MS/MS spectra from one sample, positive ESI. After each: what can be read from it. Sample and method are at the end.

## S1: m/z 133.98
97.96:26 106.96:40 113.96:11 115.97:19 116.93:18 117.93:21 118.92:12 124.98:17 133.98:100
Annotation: Reads as inorganic or metal-containing ion. Observed at 767 s.

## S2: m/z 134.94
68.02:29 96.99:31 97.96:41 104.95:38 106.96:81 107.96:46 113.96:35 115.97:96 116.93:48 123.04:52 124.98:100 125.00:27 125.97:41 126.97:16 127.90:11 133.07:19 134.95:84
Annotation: Reads as inorganic or metal-containing ion. Observed at 776 s.

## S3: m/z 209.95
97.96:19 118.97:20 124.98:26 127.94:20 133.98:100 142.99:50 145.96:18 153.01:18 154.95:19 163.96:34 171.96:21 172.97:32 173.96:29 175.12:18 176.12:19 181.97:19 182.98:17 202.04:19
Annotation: Reads as inorganic or metal-containing ion. Observed at 796 s.

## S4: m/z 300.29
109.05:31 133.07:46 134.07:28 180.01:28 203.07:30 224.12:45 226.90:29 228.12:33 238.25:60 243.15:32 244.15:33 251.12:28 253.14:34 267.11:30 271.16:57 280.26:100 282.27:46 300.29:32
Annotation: Best ion formula, uncertain: C18H38NO2+. Observed at 1524 s.

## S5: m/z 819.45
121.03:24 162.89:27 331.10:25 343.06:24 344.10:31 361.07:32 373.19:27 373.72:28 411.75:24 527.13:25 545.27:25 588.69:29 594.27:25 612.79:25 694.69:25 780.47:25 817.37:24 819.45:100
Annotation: Best ion formula, uncertain: C42H68NaO14+. Observed at 1554 s.

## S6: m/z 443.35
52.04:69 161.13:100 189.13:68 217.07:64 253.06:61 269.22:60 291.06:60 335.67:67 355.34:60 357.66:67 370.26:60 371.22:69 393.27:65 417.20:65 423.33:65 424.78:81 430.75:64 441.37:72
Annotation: Best ion formula, uncertain: C29H47O3+. Observed at 1557 s.

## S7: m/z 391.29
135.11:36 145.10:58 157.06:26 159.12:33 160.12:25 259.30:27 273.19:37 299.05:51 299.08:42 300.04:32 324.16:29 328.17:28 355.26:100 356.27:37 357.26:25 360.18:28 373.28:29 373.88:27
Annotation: Best ion formula, uncertain: C24H39O4+. Observed at 1612 s.

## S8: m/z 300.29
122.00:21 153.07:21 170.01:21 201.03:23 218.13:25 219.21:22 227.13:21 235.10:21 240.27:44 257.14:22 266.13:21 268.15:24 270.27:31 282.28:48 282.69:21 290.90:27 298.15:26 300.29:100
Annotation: Best ion formula, uncertain: C18H38NO2+. Observed at 1633 s.

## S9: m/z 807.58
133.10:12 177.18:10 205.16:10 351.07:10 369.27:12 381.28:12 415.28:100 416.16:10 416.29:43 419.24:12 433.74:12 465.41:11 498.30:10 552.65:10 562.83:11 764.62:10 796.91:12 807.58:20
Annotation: Best ion formula, uncertain: C48H80NaO8+. A better scan would help confirm this. Observed at 1761 s.

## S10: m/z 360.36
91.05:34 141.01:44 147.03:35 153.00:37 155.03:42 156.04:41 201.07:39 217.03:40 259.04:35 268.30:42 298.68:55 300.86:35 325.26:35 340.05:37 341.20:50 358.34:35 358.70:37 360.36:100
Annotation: Best ion formula, uncertain: C25H46N+. Observed at 1882 s.

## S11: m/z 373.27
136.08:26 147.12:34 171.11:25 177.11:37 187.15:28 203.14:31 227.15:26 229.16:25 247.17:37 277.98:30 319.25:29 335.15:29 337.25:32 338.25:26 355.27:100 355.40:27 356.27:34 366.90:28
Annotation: Best ion formula, uncertain: C24H37O3+. Observed at 1976 s.

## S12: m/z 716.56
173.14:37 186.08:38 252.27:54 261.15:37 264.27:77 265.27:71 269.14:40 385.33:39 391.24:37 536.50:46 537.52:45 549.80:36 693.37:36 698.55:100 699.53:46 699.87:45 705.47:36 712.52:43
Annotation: Best ion formula, uncertain: C40H78NO9+. Observed at 1982 s.

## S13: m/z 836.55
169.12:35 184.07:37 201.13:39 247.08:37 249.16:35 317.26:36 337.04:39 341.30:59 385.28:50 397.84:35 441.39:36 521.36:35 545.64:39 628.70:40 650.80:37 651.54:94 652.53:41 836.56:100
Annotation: A weak lead: PS 40:6, C46H78NO10P, [M+H]+. Observed at 1986 s.

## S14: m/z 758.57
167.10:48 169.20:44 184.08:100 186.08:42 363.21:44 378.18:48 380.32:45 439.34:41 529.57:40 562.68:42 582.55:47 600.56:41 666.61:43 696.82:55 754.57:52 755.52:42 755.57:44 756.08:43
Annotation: Ion C42H81NO8P+, likely [M]+ of C42H81NO8P; structure open. Observed at 2041 s.

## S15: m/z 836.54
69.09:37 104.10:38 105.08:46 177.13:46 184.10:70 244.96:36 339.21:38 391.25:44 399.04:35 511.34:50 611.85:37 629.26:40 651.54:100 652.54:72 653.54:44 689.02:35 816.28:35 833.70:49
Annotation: Best ion formula, uncertain: C46H79NO10P+. Observed at 2081 s.

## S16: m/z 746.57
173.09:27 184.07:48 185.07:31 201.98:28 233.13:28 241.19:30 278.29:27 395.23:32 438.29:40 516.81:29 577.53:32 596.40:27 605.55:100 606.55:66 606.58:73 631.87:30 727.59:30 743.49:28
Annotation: Best ion formula, uncertain: C41H81NO8P+. Observed at 2085 s.

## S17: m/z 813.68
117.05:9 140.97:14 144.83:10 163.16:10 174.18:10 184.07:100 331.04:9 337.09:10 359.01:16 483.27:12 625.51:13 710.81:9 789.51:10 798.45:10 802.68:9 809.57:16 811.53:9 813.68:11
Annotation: Ion C47H94N2O6P+, likely [M+H]+ of C47H93N2O6P; structure open. Class: Sphingolipids. Observed at 2166 s.

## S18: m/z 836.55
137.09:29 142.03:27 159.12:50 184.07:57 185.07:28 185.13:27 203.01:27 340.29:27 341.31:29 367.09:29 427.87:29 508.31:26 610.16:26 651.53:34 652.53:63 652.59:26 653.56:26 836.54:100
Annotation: A weak lead: PS 40:6, C46H78NO10P, [M+H]+. Observed at 2192 s.

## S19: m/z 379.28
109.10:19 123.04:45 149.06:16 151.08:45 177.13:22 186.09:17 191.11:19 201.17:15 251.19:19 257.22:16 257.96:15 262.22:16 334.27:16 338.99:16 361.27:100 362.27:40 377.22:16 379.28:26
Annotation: Best ion formula, uncertain: C23H39O4+. Observed at 2216 s.

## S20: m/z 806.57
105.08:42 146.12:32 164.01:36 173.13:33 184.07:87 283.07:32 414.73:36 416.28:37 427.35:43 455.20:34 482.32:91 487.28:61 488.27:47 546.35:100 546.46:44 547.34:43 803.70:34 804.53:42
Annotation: A weak lead: PC 38:6, C46H80NO8P, [M+H]+. Observed at 2265 s.

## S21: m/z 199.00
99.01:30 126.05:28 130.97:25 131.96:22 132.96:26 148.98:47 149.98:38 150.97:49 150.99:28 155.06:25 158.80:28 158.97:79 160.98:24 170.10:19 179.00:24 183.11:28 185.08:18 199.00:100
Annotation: Reads as inorganic or metal-containing ion. Observed at 2305 s.

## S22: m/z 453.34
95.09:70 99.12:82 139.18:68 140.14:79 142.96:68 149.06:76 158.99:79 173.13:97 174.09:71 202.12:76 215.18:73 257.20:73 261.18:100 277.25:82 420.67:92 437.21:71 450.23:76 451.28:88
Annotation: Best ion formula, uncertain: C30H45O3+. Observed at 2306 s.

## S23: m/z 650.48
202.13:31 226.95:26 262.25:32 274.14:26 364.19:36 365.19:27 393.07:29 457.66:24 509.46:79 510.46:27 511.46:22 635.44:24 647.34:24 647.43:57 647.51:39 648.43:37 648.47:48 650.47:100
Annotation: Best ion formula, uncertain: C34H69NO8P+. Observed at 2402 s.

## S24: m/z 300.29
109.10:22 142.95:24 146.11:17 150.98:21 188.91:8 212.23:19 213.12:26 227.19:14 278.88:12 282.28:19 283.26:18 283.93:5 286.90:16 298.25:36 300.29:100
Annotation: Best ion formula, uncertain: C18H38NO2+. Observed at 2403 s.

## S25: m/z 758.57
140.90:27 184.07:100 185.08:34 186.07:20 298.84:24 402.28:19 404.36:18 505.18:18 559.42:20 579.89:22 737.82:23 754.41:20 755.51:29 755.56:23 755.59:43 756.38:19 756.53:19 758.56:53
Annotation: Ion C42H81NO8P+, likely [M+H]+ of C42H80NO8P; structure open. Observed at 2409 s.

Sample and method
Organism: Mus musculus
Acquired on: maXis
Study design: Mass spectrometry of mouse samples from a maternal immune stimulation model of autism. Samples cover feces, intestine, cecum, brain and serum, plus plant feed and control runs.
Material: feces
Project: Autism MIA mouse model 20140808
